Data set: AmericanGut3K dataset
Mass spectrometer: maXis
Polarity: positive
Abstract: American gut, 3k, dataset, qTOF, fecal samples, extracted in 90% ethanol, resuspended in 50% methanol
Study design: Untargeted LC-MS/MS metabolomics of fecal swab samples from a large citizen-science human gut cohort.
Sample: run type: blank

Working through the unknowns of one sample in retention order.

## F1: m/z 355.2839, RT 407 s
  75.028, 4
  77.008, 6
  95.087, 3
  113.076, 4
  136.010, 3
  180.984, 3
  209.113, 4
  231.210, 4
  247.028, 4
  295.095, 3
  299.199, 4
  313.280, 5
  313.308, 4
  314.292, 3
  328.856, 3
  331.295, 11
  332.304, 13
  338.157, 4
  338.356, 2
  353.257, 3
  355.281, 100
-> The ion is C21H39O4+. A better scan would help confirm this.

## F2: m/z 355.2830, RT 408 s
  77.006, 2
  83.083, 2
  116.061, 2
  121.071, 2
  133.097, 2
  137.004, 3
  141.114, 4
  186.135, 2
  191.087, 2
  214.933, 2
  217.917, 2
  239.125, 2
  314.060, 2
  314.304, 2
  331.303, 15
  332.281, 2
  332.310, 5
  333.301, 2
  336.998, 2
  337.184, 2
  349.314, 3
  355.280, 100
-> Fragments with one fitting formula: 133.097 C5H13N2O2+.

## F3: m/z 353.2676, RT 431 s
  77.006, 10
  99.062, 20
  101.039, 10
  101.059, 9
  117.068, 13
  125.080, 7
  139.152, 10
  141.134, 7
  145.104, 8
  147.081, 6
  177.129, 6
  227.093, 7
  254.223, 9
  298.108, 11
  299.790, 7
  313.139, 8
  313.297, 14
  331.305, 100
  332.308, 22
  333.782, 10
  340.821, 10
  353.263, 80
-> Ion formula probably C19H38NaO4+. Another ion of the same compound would help confirm this. Much of the strong signal is not assigned to this ion.

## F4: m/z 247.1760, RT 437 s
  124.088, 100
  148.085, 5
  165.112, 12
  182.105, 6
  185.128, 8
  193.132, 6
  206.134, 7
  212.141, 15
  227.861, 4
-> Candidate ion formulas, none certain: C10H23N4O3+, score 0.11.

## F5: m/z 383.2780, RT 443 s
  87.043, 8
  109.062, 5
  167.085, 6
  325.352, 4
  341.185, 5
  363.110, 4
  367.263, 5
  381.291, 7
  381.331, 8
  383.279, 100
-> Ion formula probably C22H39O5+. A better scan would help confirm this.

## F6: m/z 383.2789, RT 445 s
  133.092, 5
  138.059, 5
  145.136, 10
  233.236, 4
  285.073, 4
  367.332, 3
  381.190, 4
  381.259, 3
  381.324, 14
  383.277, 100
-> Ion formula probably C22H39O5+. A better scan would help confirm this.

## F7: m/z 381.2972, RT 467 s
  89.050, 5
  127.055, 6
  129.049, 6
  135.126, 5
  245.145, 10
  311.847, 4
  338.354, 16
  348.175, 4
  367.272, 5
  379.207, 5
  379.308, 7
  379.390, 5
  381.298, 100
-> Ion formula probably C23H41O4+. A better scan would help confirm this.

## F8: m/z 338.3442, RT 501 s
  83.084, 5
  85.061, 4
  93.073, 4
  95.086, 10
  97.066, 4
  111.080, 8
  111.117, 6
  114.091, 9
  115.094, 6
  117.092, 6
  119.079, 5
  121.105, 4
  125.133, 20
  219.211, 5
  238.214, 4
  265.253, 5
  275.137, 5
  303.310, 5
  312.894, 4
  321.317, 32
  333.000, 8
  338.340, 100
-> Mass differences fit NH3 to 321.317. Fragments with one fitting formula: 111.117 C8H15+, 95.086 C7H11+.

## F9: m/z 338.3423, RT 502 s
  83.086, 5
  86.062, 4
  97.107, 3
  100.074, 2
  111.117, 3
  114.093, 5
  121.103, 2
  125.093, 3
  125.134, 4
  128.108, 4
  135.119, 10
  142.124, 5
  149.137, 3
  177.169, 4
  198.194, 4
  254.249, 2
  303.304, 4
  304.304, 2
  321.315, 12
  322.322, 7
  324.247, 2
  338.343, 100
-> A weak lead: FA 22:1 amide, C22H43NO, [M+H]+.

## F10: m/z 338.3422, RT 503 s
  83.087, 7
  93.071, 2 (C7H9+)
  95.086, 3 (C7H11+)
  97.102, 8 (C7H13+)
  109.101, 3 (C8H13+)
  111.117, 5 (C8H15+)
  114.090, 4
  121.101, 3 (C9H13+)
  123.115, 2
  135.118, 3
  137.129, 2
  149.130, 2
  153.162, 2
  154.169, 2
  167.143, 2 (C11H19O+)
  170.157, 2
  212.202, 2
  268.262, 3 (C17H34NO+ (C5H10 lost))
  303.306, 3 (C22H39+ (H2O + NH3 lost))
  321.316, 20 (C22H41O+ (NH3 lost))
  322.324, 4
  338.343, 100 (C22H44NO+ precursor)
-> A weak lead: FA 22:1 amide, C22H43NO, [M+H]+.

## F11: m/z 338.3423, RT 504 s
  81.071, 5 (C6H9+)
  83.086, 5
  85.100, 2
  97.100, 3 (C7H13+)
  100.075, 4 (C5H10NO+)
  111.120, 3
  114.091, 4 (C6H12NO+)
  121.098, 3
  125.097, 2
  149.135, 3
  153.165, 2
  163.153, 3
  170.154, 4 (C10H20NO+)
  184.170, 3 (C11H22NO+)
  212.201, 7 (C13H26NO+)
  226.220, 3
  240.253, 2
  303.307, 3
  321.279, 2
  321.315, 17 (C22H41O+ (NH3 lost))
  322.316, 3
  338.342, 100 (C22H44NO+ precursor)
-> Probably FA 22:1 amide, C22H43NO, as [M+H]+.

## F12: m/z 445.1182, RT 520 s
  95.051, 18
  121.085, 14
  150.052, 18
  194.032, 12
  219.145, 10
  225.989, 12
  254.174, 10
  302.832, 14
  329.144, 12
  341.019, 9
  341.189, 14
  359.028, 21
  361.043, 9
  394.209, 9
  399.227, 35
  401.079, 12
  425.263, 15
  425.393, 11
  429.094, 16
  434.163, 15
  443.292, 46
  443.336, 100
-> Ion formula probably C20H26KN2O5S+. A better scan would help confirm this.

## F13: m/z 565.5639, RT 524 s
  87.044, 17 (C4H7O2+)
  194.112, 7
  227.189, 9
  281.299, 17
  282.279, 66 (C18H36NO+)
  283.276, 20
  284.815, 10
  299.307, 22 (C18H39N2O+)
  309.323, 6
  310.310, 100 (C20H40NO+)
  311.317, 8
  327.334, 30 (C20H43N2O+)
  387.247, 8
  527.495, 6
  531.458, 8
  562.333, 9
  562.374, 11
  562.465, 9
  562.574, 7
  563.378, 12
  563.496, 7
  565.567, 46 (C36H73N2O2+ precursor)
-> Ion formula probably C36H73N2O2+. A better scan would help confirm this.
Structure candidates for C36H72N2O2 [M+H]+, most likely first: N-[2-(hexadecanoylamino)ethyl]octadecanamide, CCCCCCCCCCCCCCCCCC(=O)NCCNC(=O)CCCCCCCCCCCCCCC, p=0.13; N-[4-(hexadecanoylamino)butyl]hexadecanamide, CCCCCCCCCCCCCCCC(=O)NCCCCNC(=O)CCCCCCCCCCCCCCC, p=0.03; not listed, p=0.84

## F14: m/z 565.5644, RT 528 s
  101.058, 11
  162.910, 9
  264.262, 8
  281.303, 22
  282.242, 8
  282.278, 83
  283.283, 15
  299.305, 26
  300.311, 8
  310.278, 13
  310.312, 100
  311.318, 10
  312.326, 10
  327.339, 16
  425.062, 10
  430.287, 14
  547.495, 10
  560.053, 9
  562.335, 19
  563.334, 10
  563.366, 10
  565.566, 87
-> Ion formula probably C36H73N2O2+. A better scan would help confirm this.

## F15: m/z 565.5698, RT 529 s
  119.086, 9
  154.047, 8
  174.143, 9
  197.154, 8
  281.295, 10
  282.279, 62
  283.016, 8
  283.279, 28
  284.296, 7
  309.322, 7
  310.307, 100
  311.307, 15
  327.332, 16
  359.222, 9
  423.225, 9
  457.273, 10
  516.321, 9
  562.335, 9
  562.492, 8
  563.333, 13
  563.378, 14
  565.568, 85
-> The ion is C36H73N2O2+. A better scan would help confirm this. Much of the strong signal is not assigned to this ion.

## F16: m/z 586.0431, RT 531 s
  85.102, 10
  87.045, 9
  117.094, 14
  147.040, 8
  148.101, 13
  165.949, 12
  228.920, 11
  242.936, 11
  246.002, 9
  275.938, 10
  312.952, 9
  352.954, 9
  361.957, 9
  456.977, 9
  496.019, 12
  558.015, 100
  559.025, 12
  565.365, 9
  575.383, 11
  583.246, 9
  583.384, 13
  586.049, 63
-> Fragments with one fitting formula: 87.045 C4H7O2+, 85.102 C6H13+.

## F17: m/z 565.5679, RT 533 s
  87.046, 3
  177.038, 3
  215.147, 3
  245.174, 5
  281.296, 9 (C18H37N2+)
  282.279, 82 (C18H36NO+)
  283.188, 3
  283.277, 5
  299.307, 14
  309.326, 15 (C20H41N2+)
  310.212, 4
  310.312, 81
  311.314, 17
  312.314, 3
  327.335, 15 (C20H43N2O+)
  403.287, 3
  526.932, 3
  562.331, 6
  565.568, 100 (C36H73N2O2+ precursor)
-> [M+H]+ of C36H72N2O2; probably N-[2-(hexadecanoylamino)ethyl]octadecanamide, CCCCCCCCCCCCCCCCCC(=O)NCCNC(=O)CCCCCCCCCCCCCCC or a near isomer. Class: Fatty Acyls. A better scan would help confirm this.
Structure candidates for C36H72N2O2 [M+H]+, most likely first: N-[2-(hexadecanoylamino)ethyl]octadecanamide, CCCCCCCCCCCCCCCCCC(=O)NCCNC(=O)CCCCCCCCCCCCCCC, p=0.74; not listed, p=0.26

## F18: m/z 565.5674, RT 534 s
  117.094, 6
  281.296, 16 (C18H37N2+)
  282.280, 88 (C18H36NO+)
  283.284, 12
  299.306, 22 (C18H39N2O+)
  309.329, 5
  310.311, 92 (C20H40NO+)
  311.315, 21
  327.337, 24 (C20H43N2O+)
  328.344, 4
  529.046, 3
  562.323, 3
  565.567, 100 (C36H73N2O2+ precursor)
-> [M+H]+ of C36H72N2O2; probably N-[2-(hexadecanoylamino)ethyl]octadecanamide, CCCCCCCCCCCCCCCCCC(=O)NCCNC(=O)CCCCCCCCCCCCCCC or a near isomer.
Structure candidates for C36H72N2O2 [M+H]+, most likely first: N-[2-(hexadecanoylamino)ethyl]octadecanamide, CCCCCCCCCCCCCCCCCC(=O)NCCNC(=O)CCCCCCCCCCCCCCC, p=0.72; not listed, p=0.28

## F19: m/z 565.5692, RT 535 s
  281.294, 7 (C18H37N2+)
  282.280, 76 (C18H36NO+)
  283.285, 13
  284.288, 2
  299.308, 19
  300.308, 6
  309.327, 10 (C20H41N2+)
  310.311, 75 (C20H40NO+)
  311.314, 13
  312.313, 2
  327.338, 13 (C20H43N2O+)
  565.566, 100 (C36H73N2O2+ precursor)
-> [M+H]+ of C36H72N2O2; probably N-[2-(hexadecanoylamino)ethyl]octadecanamide, CCCCCCCCCCCCCCCCCC(=O)NCCNC(=O)CCCCCCCCCCCCCCC or a near isomer. Class: Fatty Acyls.
Structure candidates for C36H72N2O2 [M+H]+, most likely first: N-[2-(hexadecanoylamino)ethyl]octadecanamide, CCCCCCCCCCCCCCCCCC(=O)NCCNC(=O)CCCCCCCCCCCCCCC, p=0.73; not listed, p=0.27

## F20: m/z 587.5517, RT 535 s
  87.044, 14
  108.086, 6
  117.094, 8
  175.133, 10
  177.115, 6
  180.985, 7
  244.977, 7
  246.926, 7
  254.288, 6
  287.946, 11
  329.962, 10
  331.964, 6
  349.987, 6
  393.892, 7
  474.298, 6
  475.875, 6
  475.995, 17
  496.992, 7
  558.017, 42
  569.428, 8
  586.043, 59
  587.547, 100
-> Ion formula probably C36H72N2NaO2+. Another ion of the same compound would help confirm this. Much of the strong signal is not assigned to this ion.

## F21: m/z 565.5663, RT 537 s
  281.295, 11 (C18H37N2+)
  282.280, 64 (C18H36NO+)
  283.283, 13
  299.306, 14 (C18H39N2O+)
  300.309, 2
  309.325, 14 (C20H41N2+)
  310.311, 61 (C20H40NO+)
  311.314, 14
  327.337, 12 (C20H43N2O+)
  328.338, 3
  563.385, 2
  565.568, 100 (C36H73N2O2+ precursor)
-> [M+H]+ of C36H72N2O2; probably N-[2-(hexadecanoylamino)ethyl]octadecanamide, CCCCCCCCCCCCCCCCCC(=O)NCCNC(=O)CCCCCCCCCCCCCCC or a near isomer. Class: Fatty Acyls.
Structure candidates for C36H72N2O2 [M+H]+, most likely first: N-[2-(hexadecanoylamino)ethyl]octadecanamide, CCCCCCCCCCCCCCCCCC(=O)NCCNC(=O)CCCCCCCCCCCCCCC, p=0.73; not listed, p=0.27

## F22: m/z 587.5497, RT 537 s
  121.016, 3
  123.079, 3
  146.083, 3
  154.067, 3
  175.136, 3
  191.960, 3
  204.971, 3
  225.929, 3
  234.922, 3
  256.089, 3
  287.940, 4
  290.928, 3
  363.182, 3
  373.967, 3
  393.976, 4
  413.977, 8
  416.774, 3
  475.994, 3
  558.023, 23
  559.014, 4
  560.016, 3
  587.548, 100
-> Ion formula probably C36H72N2NaO2+. Another ion of the same compound would help confirm this.
